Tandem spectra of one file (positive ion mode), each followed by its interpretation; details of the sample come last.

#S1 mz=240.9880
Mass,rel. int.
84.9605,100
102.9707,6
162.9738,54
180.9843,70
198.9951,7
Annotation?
Reads as inorganic or metal-containing ion. RT = 1.8 min

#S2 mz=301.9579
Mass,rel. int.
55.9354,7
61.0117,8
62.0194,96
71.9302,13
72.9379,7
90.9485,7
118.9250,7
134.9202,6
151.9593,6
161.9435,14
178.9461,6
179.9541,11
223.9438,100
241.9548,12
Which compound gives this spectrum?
Reads as inorganic or metal-containing ion. RT = 1.8 min

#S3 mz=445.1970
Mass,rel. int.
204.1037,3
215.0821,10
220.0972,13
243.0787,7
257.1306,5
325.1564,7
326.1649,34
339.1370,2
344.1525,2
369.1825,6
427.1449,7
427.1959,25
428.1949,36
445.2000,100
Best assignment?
Tentative composition C23H29N2O7+. RT = 1.8 min.
Annotated peaks: 445.2000 C23H29N2O7+ precursor | 428.1949 C23H28N2O6+• | 369.1825 C21H25N2O4+ | 344.1525 C19H22NO5+ | 339.1370 C19H19N2O4+ | 326.1649 C19H22N2O3+• | 325.1564 C19H21N2O3+ | 257.1306 C15H17N2O2+ | 243.0787 C13H11N2O3+ | 220.0972 C12H14NO3+ | 215.0821 C12H11N2O2+ | 204.1037 C12H14NO2+

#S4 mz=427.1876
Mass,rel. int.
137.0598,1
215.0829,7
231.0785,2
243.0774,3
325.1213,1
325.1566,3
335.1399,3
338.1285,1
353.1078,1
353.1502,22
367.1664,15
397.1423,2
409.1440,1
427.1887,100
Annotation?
C23H27N2O6+; most likely C23H26N2O6 as [M+H]+. No structure assigned. RT = 1.8 min.
Annotated peaks: 427.1887 C23H27N2O6+ precursor | 397.1423 C21H21N2O6+ | 367.1664 C21H23N2O4+ | 353.1502 C20H21N2O4+ | 335.1399 C20H19N2O3+ | 325.1566 C19H21N2O3+ | 325.1213 C18H17N2O4+ | 243.0774 C13H11N2O3+ | 231.0785 C12H11N2O3+ | 215.0829 C12H11N2O2+ | 137.0598 C8H9O2+

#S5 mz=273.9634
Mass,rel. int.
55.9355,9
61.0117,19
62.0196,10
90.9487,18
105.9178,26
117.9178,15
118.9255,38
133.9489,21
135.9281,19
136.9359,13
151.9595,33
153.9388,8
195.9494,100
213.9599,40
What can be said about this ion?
Reads as inorganic or metal-containing ion. RT = 1.8 min

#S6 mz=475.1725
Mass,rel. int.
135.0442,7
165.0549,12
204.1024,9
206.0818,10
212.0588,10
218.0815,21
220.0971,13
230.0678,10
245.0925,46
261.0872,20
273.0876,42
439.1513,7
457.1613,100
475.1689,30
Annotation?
Tentative composition C23H27N2O9+. RT = 1.8 min.
Annotated peaks: 475.1689 C23H27N2O9+ precursor | 457.1613 C23H25N2O8+ | 439.1513 C23H23N2O7+ | 273.0876 C14H13N2O4+ | 261.0872 C13H13N2O4+ | 245.0925 C13H13N2O3+ | 230.0678 C9H12NO6+ | 220.0971 C12H14NO3+ | 218.0815 C12H12NO3+ | 206.0818 C11H12NO3+ | 204.1024 C12H14NO2+ | 165.0549 C9H9O3+ | 135.0442 C8H7O2+

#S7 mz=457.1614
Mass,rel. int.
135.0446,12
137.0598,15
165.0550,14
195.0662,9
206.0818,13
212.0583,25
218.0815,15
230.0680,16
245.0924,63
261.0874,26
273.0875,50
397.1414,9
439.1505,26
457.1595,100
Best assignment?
Tentative composition C23H25N2O8+. RT = 1.8 min.
Annotated peaks: 457.1595 C23H25N2O8+ precursor | 439.1505 C23H23N2O7+ | 397.1414 C21H21N2O6+ | 273.0875 C14H13N2O4+ | 261.0874 C13H13N2O4+ | 245.0924 C13H13N2O3+ | 230.0680 C9H12NO6+ | 218.0815 C12H12NO3+ | 212.0583 C12H8N2O2+• | 206.0818 C11H12NO3+ | 195.0662 C10H11O4+ | 165.0550 C9H9O3+ | 137.0598 C8H9O2+ | 135.0446 C8H7O2+

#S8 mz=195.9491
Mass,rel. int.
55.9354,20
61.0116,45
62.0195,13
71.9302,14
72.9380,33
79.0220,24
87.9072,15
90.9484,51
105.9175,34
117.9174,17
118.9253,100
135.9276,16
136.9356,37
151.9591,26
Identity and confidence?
Reads as inorganic or metal-containing ion. RT = 1.8 min

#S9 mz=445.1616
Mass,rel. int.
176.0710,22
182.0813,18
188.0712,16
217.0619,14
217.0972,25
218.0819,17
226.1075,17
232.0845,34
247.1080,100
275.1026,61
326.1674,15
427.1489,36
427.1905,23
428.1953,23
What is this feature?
Tentative composition C22H25N2O8+. RT = 1.8 min.
Annotated peaks: 427.1489 C22H23N2O7+ | 275.1026 C14H15N2O4+ | 247.1080 C13H15N2O3+ | 232.0845 C12H12N2O3+• | 226.1075 C11H16NO4+ | 218.0819 C12H12NO3+ | 217.0972 C12H13N2O2+ | 217.0619 C11H9N2O3+ | 188.0712 C11H10NO2+ | 182.0813 C9H12NO3+ | 176.0710 C10H10NO2+

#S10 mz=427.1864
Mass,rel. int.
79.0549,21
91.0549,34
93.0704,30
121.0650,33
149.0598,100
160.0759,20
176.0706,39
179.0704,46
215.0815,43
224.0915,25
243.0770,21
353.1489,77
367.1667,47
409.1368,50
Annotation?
Mass differences fit C2H4O2 to 367.1667. By mass alone: 93.0704 C7H9+, 91.0549 C7H7+, 79.0549 C6H7+. Often a marker: 91.0549 (benzyl or tropylium); isomers are possible. RT = 1.8 min

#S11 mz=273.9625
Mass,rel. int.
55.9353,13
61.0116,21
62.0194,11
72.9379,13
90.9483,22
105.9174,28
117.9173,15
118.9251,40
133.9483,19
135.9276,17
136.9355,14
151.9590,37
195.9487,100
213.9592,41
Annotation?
Reads as inorganic or metal-containing ion. RT = 1.8 min

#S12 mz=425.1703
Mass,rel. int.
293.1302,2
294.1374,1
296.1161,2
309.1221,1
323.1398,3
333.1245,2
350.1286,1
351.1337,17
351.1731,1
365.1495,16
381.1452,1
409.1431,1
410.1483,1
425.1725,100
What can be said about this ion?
C23H25N2O6+; most likely C23H24N2O6 as [M+H]+. No structure assigned. RT = 1.8 min.
Annotated peaks: 425.1725 C23H25N2O6+ precursor | 409.1431 C22H21N2O6+ | 381.1452 C21H21N2O5+ | 365.1495 C21H21N2O4+ | 351.1731 C21H23N2O3+ | 351.1337 C20H19N2O4+ | 333.1245 C20H17N2O3+ | 323.1398 C19H19N2O3+ | 296.1161 C14H18NO6+ | 293.1302 C18H17N2O2+

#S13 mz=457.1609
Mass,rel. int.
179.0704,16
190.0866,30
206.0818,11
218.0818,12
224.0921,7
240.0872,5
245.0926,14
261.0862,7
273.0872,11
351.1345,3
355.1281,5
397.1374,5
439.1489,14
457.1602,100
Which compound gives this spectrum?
C23H25N2O8+; most likely C23H24N2O8 as [M+H]+. No structure assigned. RT = 1.9 min.
Annotated peaks: 457.1602 C23H25N2O8+ precursor | 439.1489 C23H23N2O7+ | 351.1345 C20H19N2O4+ | 273.0872 C14H13N2O4+ | 261.0862 C10H15NO7+• | 245.0926 C13H13N2O3+ | 240.0872 C11H14NO5+ | 224.0921 C11H14NO4+ | 218.0818 C12H12NO3+ | 206.0818 C11H12NO3+ | 190.0866 C11H12NO2+ | 179.0704 C10H11O3+

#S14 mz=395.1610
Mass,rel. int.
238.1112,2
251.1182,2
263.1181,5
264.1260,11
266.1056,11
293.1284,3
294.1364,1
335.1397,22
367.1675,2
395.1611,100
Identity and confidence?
Tentative composition C22H23N2O5+. RT = 1.9 min.
Annotated peaks: 395.1611 C22H23N2O5+ precursor | 367.1675 C21H23N2O4+ | 335.1397 C20H19N2O3+ | 293.1284 C18H17N2O2+ | 266.1056 C16H14N2O2+• | 264.1260 C14H18NO4+ | 263.1181 C17H15N2O+ | 251.1182 C16H15N2O+

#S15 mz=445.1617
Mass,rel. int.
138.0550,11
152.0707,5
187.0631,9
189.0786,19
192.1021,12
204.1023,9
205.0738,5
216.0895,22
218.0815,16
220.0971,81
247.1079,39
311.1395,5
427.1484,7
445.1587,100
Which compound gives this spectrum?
Formula candidates: C22H25N2O8+, score 0.86. If right, neutral C22H24N2O8, [M+H]+. If C22H25N2O8+: assigned ions: 311.1395 C18H19N2O3+, 247.1079 C13H15N2O3+, 220.0971 C12H14NO3+, 218.0815 C12H12NO3+, 204.1023 C12H14NO2+, 192.1021 C11H14NO2+, 152.0707 C8H10NO2+, 138.0550 C7H8NO2+. RT = 1.9 min

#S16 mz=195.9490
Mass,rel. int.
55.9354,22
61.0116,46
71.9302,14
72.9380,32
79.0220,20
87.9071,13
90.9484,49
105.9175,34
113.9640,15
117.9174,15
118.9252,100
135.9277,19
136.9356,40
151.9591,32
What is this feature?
Reads as inorganic or metal-containing ion. RT = 1.9 min

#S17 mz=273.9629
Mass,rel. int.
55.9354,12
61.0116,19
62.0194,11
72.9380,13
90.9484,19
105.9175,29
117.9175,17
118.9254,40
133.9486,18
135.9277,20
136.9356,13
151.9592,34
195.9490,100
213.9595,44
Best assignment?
Reads as inorganic or metal-containing ion. RT = 1.9 min

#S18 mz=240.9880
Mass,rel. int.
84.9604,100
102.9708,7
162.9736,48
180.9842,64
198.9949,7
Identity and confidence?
Reads as inorganic or metal-containing ion. RT = 1.9 min

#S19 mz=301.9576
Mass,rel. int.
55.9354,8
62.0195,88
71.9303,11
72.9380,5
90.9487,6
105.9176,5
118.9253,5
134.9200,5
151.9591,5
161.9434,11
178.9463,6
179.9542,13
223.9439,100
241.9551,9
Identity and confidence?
Reads as inorganic or metal-containing ion. RT = 1.9 min

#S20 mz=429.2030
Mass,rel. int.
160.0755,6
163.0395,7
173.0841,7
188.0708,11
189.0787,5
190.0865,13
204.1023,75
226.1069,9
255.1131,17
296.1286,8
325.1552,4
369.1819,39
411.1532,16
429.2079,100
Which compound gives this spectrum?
Formula candidates: C23H29N2O6+, score 0.27. Mass differences fit C2H4O2 to 369.1819. RT = 1.9 min

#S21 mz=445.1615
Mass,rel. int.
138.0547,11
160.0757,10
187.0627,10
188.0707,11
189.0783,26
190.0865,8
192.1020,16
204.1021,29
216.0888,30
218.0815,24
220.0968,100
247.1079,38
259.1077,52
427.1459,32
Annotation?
Formula candidates: C22H25N2O8+, score 0.25. RT = 1.9 min

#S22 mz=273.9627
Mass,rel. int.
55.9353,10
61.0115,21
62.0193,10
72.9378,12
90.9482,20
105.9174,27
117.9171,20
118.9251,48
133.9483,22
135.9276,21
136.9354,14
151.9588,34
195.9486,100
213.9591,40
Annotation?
Reads as inorganic or metal-containing ion. RT = 1.9 min

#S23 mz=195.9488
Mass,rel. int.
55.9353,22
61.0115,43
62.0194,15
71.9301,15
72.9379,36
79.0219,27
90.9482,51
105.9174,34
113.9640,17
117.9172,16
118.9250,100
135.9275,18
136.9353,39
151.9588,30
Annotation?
Reads as inorganic or metal-containing ion. RT = 1.9 min

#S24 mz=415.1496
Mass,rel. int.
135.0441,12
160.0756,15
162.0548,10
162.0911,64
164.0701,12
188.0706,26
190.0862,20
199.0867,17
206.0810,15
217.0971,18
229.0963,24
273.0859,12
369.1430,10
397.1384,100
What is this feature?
Formula candidates: C19H24N2NaO7+, score 0.18. Mass differences fit H2O to 397.1384. RT = 1.9 min

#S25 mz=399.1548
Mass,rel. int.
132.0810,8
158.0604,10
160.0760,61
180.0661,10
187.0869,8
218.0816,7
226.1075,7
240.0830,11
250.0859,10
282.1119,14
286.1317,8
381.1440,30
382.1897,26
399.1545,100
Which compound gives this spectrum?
Tentative composition C21H23N2O6+. May be an in-source fragment. RT = 1.9 min.
Annotated peaks: 399.1545 C21H23N2O6+ precursor | 381.1440 C21H21N2O5+ | 282.1119 C17H16NO3+ | 250.0859 C16H12NO2+ | 240.0830 C18H10N+ | 226.1075 C11H16NO4+ | 218.0816 C12H12NO3+ | 187.0869 C11H11N2O+ | 180.0661 C9H10NO3+ | 160.0760 C10H10NO+ | 158.0604 C10H8NO+ | 132.0810 C9H10N+

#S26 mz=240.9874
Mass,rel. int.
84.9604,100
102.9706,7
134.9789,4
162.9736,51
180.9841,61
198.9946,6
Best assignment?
Reads as inorganic or metal-containing ion. RT = 1.9 min

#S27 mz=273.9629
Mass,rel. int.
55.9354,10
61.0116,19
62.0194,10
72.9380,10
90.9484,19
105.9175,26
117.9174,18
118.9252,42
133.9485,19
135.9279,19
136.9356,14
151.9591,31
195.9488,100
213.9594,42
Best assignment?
Reads as inorganic or metal-containing ion. RT = 2.0 min

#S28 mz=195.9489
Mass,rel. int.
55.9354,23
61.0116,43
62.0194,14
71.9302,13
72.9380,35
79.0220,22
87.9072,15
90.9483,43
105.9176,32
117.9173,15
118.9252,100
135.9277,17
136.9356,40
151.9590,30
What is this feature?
Reads as inorganic or metal-containing ion. RT = 2.0 min

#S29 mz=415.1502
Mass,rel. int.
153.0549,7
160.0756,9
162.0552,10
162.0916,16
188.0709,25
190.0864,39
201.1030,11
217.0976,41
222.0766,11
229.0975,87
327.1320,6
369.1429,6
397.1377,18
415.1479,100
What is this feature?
Formula candidates: C19H24N2NaO7+, score 0.10. RT = 2.0 min

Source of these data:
Organism: Tabernaemontana coffeoides
Instrument: Q Exactive
Run details: material: leaves; extract: ethyl acetate (100%); method: Q Exactive, reverse phase C18, ESI positive
Study: sdiv ecometabolomics toydataset
Repository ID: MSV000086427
